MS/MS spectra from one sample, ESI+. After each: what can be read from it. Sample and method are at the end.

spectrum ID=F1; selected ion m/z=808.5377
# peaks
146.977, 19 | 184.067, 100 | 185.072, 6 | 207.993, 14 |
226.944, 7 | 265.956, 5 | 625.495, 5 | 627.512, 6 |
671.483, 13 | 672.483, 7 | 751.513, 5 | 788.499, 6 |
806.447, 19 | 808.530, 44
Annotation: Ion formula probably C45H79NO9P+. This scan alone may not settle the call. Elutes at 573 s.

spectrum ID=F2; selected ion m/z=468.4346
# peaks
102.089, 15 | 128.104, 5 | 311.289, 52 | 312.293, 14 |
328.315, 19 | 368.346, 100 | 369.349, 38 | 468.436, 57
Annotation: [M+H]+ of C29H57NO3; a weak lead is CCCCCCCCCCCCCCCCCC(=O)OCCN1C(C)(C)CC(O)CC1(C)C or something close to it. Confidence 0.63. Elutes at 471 s.
Peak formulas, by exact mass: 468.436 precursor; 368.346 C23H46NO2+; 328.315 C20H42NO2+; 311.289 C20H39O2+; 102.089 C5H12NO+
Structure candidates for C29H57NO3 [M+H]+, most likely first: CCCCCCCCCCCCCCCCCC(=O)OCCN1C(C)(C)CC(O)CC1(C)C, p=63%; other, p=37%

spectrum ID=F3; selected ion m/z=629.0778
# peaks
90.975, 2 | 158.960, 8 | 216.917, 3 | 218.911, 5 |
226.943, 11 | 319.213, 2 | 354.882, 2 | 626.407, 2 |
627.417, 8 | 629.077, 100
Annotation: Likely inorganic or metal-containing ion. Confidence 0.80. Elutes at 639 s.

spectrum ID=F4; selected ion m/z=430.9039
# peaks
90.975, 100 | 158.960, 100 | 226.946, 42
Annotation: Likely inorganic or metal-containing ion. Confidence 0.80. Elutes at 669 s.

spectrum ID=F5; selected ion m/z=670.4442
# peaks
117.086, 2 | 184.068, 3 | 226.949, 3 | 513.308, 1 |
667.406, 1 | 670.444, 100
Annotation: Ion formula probably C36H65NO8P+. This scan alone may not settle the call. Elutes at 523 s.

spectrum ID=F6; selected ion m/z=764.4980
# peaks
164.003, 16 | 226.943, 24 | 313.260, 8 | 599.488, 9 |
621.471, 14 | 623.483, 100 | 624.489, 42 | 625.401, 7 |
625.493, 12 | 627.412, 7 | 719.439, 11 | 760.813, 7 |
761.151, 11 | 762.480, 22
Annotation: Precursor loses C2H7N to 719.439, C2H8NO4P to 623.483. Elutes at 612 s.

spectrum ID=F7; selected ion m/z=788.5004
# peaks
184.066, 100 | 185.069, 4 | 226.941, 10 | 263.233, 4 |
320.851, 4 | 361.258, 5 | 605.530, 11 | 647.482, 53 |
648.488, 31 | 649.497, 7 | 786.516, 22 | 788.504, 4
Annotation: Ion formula probably C41H75NO11P+. Elutes at 584 s.

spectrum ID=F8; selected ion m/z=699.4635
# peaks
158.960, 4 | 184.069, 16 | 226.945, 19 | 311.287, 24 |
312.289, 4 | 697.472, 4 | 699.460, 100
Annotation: Ion formula probably C37H68N2O8P+. This scan alone may not settle the call. Elutes at 533 s.

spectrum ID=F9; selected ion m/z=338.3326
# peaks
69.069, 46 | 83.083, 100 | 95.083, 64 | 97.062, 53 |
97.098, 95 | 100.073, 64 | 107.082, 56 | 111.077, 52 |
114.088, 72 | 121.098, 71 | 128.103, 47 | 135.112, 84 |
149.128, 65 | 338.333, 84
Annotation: Small ions: 83.083 C6H11+, 69.069 C5H9+. Elutes at 551 s.

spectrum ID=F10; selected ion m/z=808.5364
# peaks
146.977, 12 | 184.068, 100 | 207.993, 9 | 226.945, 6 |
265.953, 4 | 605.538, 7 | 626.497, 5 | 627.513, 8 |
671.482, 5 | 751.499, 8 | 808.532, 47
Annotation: Ion formula probably C45H79NO9P+. This scan alone may not settle the call. Elutes at 569 s.

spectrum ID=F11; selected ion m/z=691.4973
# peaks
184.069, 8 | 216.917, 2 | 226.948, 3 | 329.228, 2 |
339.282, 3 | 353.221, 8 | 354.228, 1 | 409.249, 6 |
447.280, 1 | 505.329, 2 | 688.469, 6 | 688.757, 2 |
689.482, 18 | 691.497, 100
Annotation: Tentative formulas, best first: C36H72N2O8P+ (80% of fragment height). Elutes at 535 s.

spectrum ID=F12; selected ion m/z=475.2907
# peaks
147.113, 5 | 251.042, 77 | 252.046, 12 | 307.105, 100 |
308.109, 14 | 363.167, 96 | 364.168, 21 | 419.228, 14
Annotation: Tentatively bis(2,4-ditert-butylphenyl) hydrogen phosphate, CC(C)(C)c1ccc(OP(=O)(O)Oc2ccc(C(C)(C)C)cc2C(C)(C)C)c(C(C)(C)C)c1 (C28H43O4P, [M+H]+). Class: Organic phosphoric acids and derivatives. Confidence 0.58. Elutes at 464 s.
Peak formulas, by exact mass: 419.228 C24H36O4P+ (C4H8 lost); 363.167 C20H28O4P+; 307.105 C16H20O4P+; 251.042 C12H12O4P+
Structure candidates for C28H43O4P [M+H]+, most likely first: bis(2,4-ditert-butylphenyl) hydrogen phosphate, CC(C)(C)c1ccc(OP(=O)(O)Oc2ccc(C(C)(C)C)cc2C(C)(C)C)c(C(C)(C)C)c1, p=58%; other, p=42%

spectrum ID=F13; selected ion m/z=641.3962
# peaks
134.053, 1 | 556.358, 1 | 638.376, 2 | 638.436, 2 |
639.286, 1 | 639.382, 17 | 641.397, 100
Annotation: Ion formula probably C36H58NaO8+. This scan alone may not settle the call. Elutes at 503 s.

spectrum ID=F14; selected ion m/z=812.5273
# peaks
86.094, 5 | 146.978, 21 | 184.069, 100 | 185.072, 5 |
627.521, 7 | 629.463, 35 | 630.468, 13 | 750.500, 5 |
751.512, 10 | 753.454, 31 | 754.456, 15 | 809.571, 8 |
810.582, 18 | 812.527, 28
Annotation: Ion formula probably C42H80NNaO10P+. Class: Glycerophospholipids. Confidence 0.62. Elutes at 507 s.
Peak formulas, by exact mass: 812.527 precursor; 753.454 C39H71NaO10P+ (C3H9N lost); 86.094 C5H12N+

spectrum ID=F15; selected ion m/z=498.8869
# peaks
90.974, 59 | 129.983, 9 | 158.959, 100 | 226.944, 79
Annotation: Likely inorganic or metal-containing ion. Confidence 0.80. Elutes at 640 s.

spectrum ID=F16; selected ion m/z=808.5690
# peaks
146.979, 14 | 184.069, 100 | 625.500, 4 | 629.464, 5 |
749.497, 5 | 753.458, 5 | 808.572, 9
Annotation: Ion formula probably C46H81NO8P+. What was isolated is the M+2 isotope of that ion. Elutes at 503 s.

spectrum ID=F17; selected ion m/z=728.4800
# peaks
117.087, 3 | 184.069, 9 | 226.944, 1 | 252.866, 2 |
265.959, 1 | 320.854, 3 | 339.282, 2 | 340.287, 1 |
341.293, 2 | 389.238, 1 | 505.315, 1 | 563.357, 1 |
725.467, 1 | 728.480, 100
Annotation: Ion formula probably C39H71NO9P+. This scan alone may not settle the call. Elutes at 548 s.

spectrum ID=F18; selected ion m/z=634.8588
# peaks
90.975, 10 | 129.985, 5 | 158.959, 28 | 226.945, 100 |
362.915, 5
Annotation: Likely inorganic or metal-containing ion. Confidence 0.80. Elutes at 646 s.

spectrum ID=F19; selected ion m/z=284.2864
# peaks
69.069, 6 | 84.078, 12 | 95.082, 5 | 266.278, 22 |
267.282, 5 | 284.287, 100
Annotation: Small ions: 84.078 C5H10N+, 69.069 C5H9+. Elutes at 551 s.

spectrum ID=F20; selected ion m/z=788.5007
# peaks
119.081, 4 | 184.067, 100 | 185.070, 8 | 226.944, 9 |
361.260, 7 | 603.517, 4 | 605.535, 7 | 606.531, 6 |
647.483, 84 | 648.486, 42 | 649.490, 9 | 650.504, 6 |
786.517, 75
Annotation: Ion formula probably C41H75NO11P+. Elutes at 581 s.

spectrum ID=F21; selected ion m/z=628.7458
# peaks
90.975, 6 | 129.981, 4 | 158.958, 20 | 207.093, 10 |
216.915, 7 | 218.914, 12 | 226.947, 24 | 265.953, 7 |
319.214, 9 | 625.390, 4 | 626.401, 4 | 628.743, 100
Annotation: Likely inorganic or metal-containing ion. Confidence 0.80. Elutes at 636 s.

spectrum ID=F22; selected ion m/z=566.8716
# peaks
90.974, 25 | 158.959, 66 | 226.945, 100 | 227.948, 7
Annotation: Likely inorganic or metal-containing ion. Confidence 0.80. Elutes at 642 s.

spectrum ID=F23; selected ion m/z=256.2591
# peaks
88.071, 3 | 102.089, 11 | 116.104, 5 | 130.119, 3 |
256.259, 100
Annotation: Likely formula C16H33NO ([M+H]+, ion C16H34NO+). This scan alone may not settle the call. Confidence 0.83. Elutes at 463 s.
Peak formulas, by exact mass: 256.259 precursor; 102.089 C5H12NO+
Structure candidates for C16H33NO [M+H]+, most likely first: N-heptyl-7-methyloctanamide, CCCCCCCNC(=O)CCCCCC(C)C, p=30%; Palmitamide, CCCCCCCCCCCCCCCC(N)=O, p=12%; N-tetradecylacetamide, CCCCCCCCCCCCCCNC(C)=O, p=12%; N-(12-methyltridecyl)acetamide, CC(=O)NCCCCCCCCCCCC(C)C, p=7%; N-dodecylbutanamide, CCCCCCCCCCCCNC(=O)CCC, p=4%; other, p=35%

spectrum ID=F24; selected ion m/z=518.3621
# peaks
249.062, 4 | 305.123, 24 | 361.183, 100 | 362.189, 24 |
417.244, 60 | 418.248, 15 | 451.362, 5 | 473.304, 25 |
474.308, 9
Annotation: Tentative formulas, best first: C27H52NO8+ (78% of fragment height). Precursor loses C2H7N to 473.304. Elutes at 553 s.

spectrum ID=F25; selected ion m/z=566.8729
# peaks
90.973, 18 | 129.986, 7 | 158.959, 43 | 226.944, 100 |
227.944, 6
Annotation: Likely inorganic or metal-containing ion. Confidence 0.80. Elutes at 640 s.

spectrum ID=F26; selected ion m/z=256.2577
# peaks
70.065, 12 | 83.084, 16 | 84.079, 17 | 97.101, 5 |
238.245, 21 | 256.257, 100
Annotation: Precursor loses H2O to 238.245. Elutes at 518 s.

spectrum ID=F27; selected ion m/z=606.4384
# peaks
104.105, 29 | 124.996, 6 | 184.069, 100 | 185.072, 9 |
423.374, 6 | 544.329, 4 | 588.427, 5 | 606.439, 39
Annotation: The ion is C32H65NO7P+. Elutes at 512 s.

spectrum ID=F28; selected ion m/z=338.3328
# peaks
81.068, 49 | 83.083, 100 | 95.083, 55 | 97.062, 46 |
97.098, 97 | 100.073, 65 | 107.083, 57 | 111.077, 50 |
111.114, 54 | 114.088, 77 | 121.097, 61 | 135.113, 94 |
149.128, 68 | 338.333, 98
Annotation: Small ions: 83.083 C6H11+. Elutes at 548 s.

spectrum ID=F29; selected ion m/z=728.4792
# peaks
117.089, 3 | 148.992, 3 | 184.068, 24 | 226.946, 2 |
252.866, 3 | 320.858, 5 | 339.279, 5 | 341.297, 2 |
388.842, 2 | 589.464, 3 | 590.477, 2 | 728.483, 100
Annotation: Ion formula probably C39H71NO9P+. This scan alone may not settle the call. Elutes at 546 s.

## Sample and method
Source: Mus musculus
Instrument: impact
Preparation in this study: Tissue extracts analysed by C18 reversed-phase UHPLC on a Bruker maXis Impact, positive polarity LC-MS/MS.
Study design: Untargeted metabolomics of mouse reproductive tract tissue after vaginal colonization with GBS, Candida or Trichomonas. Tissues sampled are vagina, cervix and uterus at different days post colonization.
Method: C18 RP-UHPLC positive maXis Impact
Material: cervix
Treatment: Candida colonization
Accession: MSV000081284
